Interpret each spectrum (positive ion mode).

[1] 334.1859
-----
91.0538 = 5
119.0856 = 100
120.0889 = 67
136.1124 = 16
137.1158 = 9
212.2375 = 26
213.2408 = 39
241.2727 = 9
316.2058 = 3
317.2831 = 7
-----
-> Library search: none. No confident formula. Low-mass fragments fit 136.1124 C9H14N+, 119.0856 C9H11+, 91.0538 C7H7+. RT 432 s.

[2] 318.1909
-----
95.0855 = 6 (C7H11+)
97.0646 = 38 (C6H9O+)
99.0439 = 100 (C5H7O2+)
101.0598 = 13 (C5H9O2+)
113.0596 = 9 (C6H9O2+)
115.0753 = 36 (C6H11O2+)
123.0804 = 8 (C8H11O+)
141.0913 = 7 (C8H13O2+)
145.0492 = 5 (C6H9O4+)
157.0861 = 37 (C8H13O3+)
-----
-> C15H28NO6+; most likely C15H24O6 as [M+NH4]+. No structure assigned. RT 443 s.
Ranked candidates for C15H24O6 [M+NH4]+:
  CC=COC1C(C2COC(C)(C)O2)OC2OC(C)(C)OC21 (0.11)
  not listed (0.89)

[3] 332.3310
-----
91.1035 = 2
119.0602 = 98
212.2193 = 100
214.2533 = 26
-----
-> Ion formula probably C23H42N+. This scan alone may not settle the call. Much of the strong signal is not assigned to this ion. RT 435 s.

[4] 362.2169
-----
97.0648 = 65 (C6H9O+)
99.0440 = 100 (C5H7O2+)
101.0596 = 51 (C5H9O2+)
109.1014 = 21 (C8H13+)
111.0808 = 30 (C7H11O+)
113.0598 = 48 (C6H9O2+)
115.0751 = 44 (C6H11O2+)
123.0805 = 48 (C8H11O+)
131.0699 = 22 (C6H11O3+)
157.0858 = 40 (C8H13O3+)
-----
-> C17H32NO7+; most likely C17H28O7 as [M+NH4]+. No structure assigned. RT 439 s.

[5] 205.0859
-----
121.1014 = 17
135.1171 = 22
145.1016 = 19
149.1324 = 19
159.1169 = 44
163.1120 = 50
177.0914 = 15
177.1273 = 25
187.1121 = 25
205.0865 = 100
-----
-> Ion formula probably C12H13O3+. This scan alone may not settle the call. RT 441 s.

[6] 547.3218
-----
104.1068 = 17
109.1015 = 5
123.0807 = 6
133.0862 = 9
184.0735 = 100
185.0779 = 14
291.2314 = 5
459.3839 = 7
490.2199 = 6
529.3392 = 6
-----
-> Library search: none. No confident formula. Low-mass fragments fit 133.0862 C6H13O3+, 123.0807 C8H11O+, 104.1068 C5H14NO+. Commonly read as 104.1068 (choline), though other structures fit. RT 444 s.

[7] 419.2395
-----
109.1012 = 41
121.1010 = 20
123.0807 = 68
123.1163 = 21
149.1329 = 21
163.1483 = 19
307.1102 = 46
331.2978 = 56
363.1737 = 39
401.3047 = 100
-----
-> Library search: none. No confident formula. Low-mass fragments fit 163.1483 C12H19+, 149.1329 C11H17+, 123.0807 C8H11O+, 121.1010 C9H13+, 109.1012 C8H13+. RT 440 s.

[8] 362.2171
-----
97.0646 = 87 (C6H9O+)
99.0440 = 100 (C5H7O2+)
101.0597 = 29 (C5H9O2+)
113.0596 = 53 (C6H9O2+)
115.0756 = 26 (C6H11O2+)
119.0858 = 60 (C9H11+)
120.0888 = 27
123.0802 = 34 (C8H11O+)
157.0858 = 27 (C8H13O3+)
241.2727 = 22
-----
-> Ion formula probably C17H32NO7+. RT 449 s.

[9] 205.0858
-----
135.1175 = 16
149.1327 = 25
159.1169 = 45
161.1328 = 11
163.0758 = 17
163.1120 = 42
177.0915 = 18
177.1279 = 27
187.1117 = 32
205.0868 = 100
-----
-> Ion formula probably C12H13O3+. This scan alone may not settle the call. RT 457 s.

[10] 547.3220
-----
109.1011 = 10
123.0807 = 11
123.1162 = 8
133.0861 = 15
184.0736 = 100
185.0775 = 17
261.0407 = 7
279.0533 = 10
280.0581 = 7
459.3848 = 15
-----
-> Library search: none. No confident formula. Low-mass fragments fit 133.0861 C6H13O3+, 123.0807 C8H11O+, 109.1011 C8H13+. Commonly read as 133.0861 (polyethylene glycol unit), though other structures fit. RT 433 s.

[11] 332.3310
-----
119.0857 = 73 (C9H11+)
212.2378 = 22 (C14H30N+)
214.2535 = 4 (C14H32N+)
332.3319 = 100 (C23H42N+ (precursor))
-----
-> [M]+ of C23H42N; probably dodecyl-[(4-ethylphenyl)methyl]-dimethylazanium, CCCCCCCCCCCC[N+](C)(C)Cc1ccc(CC)cc1 or a near isomer. Likely class: Benzene and substituted derivatives. RT 435 s.
Ranked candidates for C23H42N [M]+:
  dodecyl-[(4-ethylphenyl)methyl]-dimethylazanium, CCCCCCCCCCCC[N+](C)(C)Cc1ccc(CC)cc1 (0.72)
  not listed (0.28)

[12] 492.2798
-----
97.0647 = 74 (C6H9O+)
99.0440 = 100 (C5H7O2+)
101.0595 = 43 (C5H9O2+)
111.0803 = 38 (C7H11O+)
113.0599 = 43 (C6H9O2+)
115.0755 = 50 (C6H11O2+)
131.0704 = 43 (C6H11O3+)
403.3540 = 37
473.3616 = 74
474.3643 = 31
-----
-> Ion formula probably C23H42NO10+. RT 429 s.

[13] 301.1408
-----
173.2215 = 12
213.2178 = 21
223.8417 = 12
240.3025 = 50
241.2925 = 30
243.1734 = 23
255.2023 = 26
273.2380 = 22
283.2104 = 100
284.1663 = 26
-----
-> Composition C16H22NaO4+; not identified further. Another ion of the same compound would help confirm this. Much of the strong signal is not assigned to this ion. RT 449 s.

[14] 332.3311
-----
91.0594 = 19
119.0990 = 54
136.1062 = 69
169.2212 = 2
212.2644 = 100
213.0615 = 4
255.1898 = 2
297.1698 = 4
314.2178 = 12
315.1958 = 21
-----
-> Composition C23H42N+; not identified further. This scan alone may not settle the call. Much of the strong signal is not assigned to this ion. RT 426 s.

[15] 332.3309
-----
119.0856 = 77 (C9H11+)
212.2376 = 21 (C14H30N+)
214.2534 = 4 (C14H32N+)
332.3317 = 100 (C23H42N+ (precursor))
-----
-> [M]+ of C23H42N; probably dodecyl-[(4-ethylphenyl)methyl]-dimethylazanium, CCCCCCCCCCCC[N+](C)(C)Cc1ccc(CC)cc1 or a near isomer. Likely class: Benzene and substituted derivatives. RT 447 s.
Ranked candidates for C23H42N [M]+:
  dodecyl-[(4-ethylphenyl)methyl]-dimethylazanium, CCCCCCCCCCCC[N+](C)(C)Cc1ccc(CC)cc1 (0.72)
  not listed (0.28)

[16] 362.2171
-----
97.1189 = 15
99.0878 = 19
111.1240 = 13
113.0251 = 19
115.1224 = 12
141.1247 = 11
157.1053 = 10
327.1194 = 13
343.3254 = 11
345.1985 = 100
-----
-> Composition C17H32NO7+; not identified further. This scan alone may not settle the call. Much of the strong signal is not assigned to this ion. RT 450 s.

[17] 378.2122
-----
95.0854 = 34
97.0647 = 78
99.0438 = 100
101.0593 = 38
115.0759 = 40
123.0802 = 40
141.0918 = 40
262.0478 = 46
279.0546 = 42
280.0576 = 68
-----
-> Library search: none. No confident formula. Low-mass fragments fit 123.0802 C8H11O+, 115.0759 C6H11O2+, 99.0438 C5H7O2+, 97.0647 C6H9O+, 95.0854 C7H11+. RT 436 s.

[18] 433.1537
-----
117.0100 = 22
147.0208 = 19 (C5H8O3P+)
165.0312 = 5 (C5H10O4P+)
175.0154 = 3
241.0629 = 3
244.9975 = 9 (C5H11O7P2+)
321.0289 = 60 (C11H15O7P2+)
347.0813 = 5 (C14H21O6P2+ loss of C5H10O)
377.0916 = 100 (C15H23O7P2+ loss of C4H8)
433.1540 = 26 (C19H31O7P2+ (precursor))
-----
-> Ion formula probably C19H31O7P2+. RT 454 s.
Ranked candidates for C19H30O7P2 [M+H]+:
  CC(C)(C)c1ccc(OP2(=O)OCC3(COP(=O)(O)C3)CO2)c(C(C)(C)C)c1 (in silico) (0.16)
  not listed (0.84)

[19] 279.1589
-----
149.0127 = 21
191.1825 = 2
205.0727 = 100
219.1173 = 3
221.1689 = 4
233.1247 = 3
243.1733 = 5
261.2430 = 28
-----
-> Composition C16H23O4+; not identified further. This scan alone may not settle the call. Much of the strong signal is not assigned to this ion. RT 436 s.

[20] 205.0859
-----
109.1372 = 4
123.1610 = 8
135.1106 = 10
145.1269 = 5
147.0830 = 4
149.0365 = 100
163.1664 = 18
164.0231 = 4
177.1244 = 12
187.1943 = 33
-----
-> Ion formula probably C12H13O3+. This scan alone may not settle the call. Much of the strong signal is not assigned to this ion. RT 442 s.

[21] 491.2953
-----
97.0648 = 100 (C6H9O+)
99.0438 = 91 (C5H7O2+)
101.0597 = 40 (C5H9O2+)
113.0595 = 74 (C6H9O2+)
115.0751 = 48 (C6H11O2+)
131.0701 = 38 (C6H11O3+)
403.3526 = 39
473.3599 = 79
474.3648 = 39
491.2923 = 75 (C23H43N2O9+ (precursor))
-----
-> Ion formula probably C23H43N2O9+. RT 439 s.
Ranked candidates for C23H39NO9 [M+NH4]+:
  C=C1CC(OC)(C(O)C(=O)NC2OCOC3C2OC(CCO)C(C)(C)C3OC)OC(C)C1C (0.14)
  not listed (0.86)

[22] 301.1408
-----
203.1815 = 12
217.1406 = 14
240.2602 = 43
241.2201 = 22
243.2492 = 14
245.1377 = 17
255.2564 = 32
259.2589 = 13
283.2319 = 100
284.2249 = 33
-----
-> Ion formula probably C16H22NaO4+. This scan alone may not settle the call. Much of the strong signal is not assigned to this ion. RT 428 s.

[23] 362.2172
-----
95.0852 = 19 (C7H11+)
97.0648 = 64 (C6H9O+)
99.0441 = 100 (C5H7O2+)
101.0595 = 38 (C5H9O2+)
109.1018 = 21 (C8H13+)
111.0802 = 26 (C7H11O+)
113.0600 = 42 (C6H9O2+)
115.0755 = 42 (C6H11O2+)
123.0807 = 26 (C8H11O+)
157.0860 = 21 (C8H13O3+)
-----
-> C17H32NO7+; most likely C17H28O7 as [M+NH4]+. No structure assigned. RT 428 s.

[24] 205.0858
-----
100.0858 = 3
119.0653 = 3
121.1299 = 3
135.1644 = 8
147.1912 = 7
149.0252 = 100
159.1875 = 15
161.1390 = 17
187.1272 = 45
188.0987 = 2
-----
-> Ion formula probably C12H13O3+. This scan alone may not settle the call. Much of the strong signal is not assigned to this ion. RT 457 s.

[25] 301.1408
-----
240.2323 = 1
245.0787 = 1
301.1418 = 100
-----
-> Composition C16H22NaO4+; not identified further. This scan alone may not settle the call. RT 427 s.

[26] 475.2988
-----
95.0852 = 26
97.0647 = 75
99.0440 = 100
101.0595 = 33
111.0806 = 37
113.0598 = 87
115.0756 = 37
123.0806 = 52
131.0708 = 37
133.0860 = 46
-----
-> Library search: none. Ranked ion formulas (unconfirmed): C27H43N2O3S+ 0.13. Low-mass fragments fit 133.0860 C6H13O3+, 131.0708 C6H11O3+, 123.0806 C8H11O+, 115.0756 C6H11O2+, 113.0598 C6H9O2+, 111.0806 C7H11O+, 101.0595 C5H9O2+, 99.0440 C5H7O2+, 97.0647 C6H9O+, 95.0852 C7H11+. Commonly read as 133.0860 (polyethylene glycol unit), though other structures fit. RT 450 s.

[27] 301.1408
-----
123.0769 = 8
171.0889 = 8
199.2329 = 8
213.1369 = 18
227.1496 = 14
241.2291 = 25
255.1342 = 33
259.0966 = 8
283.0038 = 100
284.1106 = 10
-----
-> Ion formula probably C16H22NaO4+. This scan alone may not settle the call. Much of the strong signal is not assigned to this ion. RT 439 s.

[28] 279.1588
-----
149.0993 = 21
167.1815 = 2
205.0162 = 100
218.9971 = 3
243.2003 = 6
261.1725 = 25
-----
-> Composition C16H23O4+; not identified further. This scan alone may not settle the call. Much of the strong signal is not assigned to this ion. RT 456 s.

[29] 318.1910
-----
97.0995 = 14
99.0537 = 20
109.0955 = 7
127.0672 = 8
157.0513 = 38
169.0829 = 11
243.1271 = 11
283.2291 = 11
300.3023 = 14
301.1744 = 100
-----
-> Composition C15H28NO6+; not identified further. This scan alone may not settle the call. Much of the strong signal is not assigned to this ion. RT 433 s.

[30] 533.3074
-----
109.1010 = 100 (C8H13+)
113.0602 = 62 (C6H9O2+)
123.0418 = 79 (C5H8NaO2+)
123.0807 = 90 (C8H11O+)
123.1172 = 66 (C9H15+)
137.0579 = 65 (C6H10NaO2+)
255.1209 = 96 (C11H20NaO5+)
445.3633 = 95
471.4215 = 78
515.4149 = 98
-----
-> Ion formula probably C28H46NaO8+. RT 436 s.

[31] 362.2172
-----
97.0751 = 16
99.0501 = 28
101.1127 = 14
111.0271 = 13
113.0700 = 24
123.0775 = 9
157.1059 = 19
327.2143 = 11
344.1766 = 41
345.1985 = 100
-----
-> Composition C17H32NO7+; not identified further. This scan alone may not settle the call. Much of the strong signal is not assigned to this ion. RT 428 s.

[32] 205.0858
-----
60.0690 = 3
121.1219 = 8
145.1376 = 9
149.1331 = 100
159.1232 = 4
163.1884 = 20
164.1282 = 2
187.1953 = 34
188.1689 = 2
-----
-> Ion formula probably C12H13O3+. This scan alone may not settle the call. Much of the strong signal is not assigned to this ion. RT 432 s.

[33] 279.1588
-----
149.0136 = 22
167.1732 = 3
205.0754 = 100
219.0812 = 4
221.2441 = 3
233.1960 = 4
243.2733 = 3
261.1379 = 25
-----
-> Composition C16H23O4+; not identified further. This scan alone may not settle the call. Much of the strong signal is not assigned to this ion. RT 446 s.

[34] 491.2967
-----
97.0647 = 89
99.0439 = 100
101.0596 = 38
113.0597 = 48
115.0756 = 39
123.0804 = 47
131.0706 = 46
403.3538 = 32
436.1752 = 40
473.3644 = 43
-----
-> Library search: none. Ranked ion formulas (unconfirmed): C26H44NaO7+ 0.09. Low-mass fragments fit 131.0706 C6H11O3+, 123.0804 C8H11O+, 115.0756 C6H11O2+, 113.0597 C6H9O2+, 101.0596 C5H9O2+, 99.0439 C5H7O2+, 97.0647 C6H9O+. RT 451 s.

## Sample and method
Species: Homo sapiens
Acquired on: LTQ Orbitrap Velos
Study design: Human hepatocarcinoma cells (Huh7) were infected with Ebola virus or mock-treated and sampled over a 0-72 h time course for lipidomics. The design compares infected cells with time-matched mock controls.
Extract: chloroform/methanol lipid phase (MPLEx)
Time: 8 h
Material: hepatocarcinoma cell line cells
Treatment: mock infection (no virus)
Method: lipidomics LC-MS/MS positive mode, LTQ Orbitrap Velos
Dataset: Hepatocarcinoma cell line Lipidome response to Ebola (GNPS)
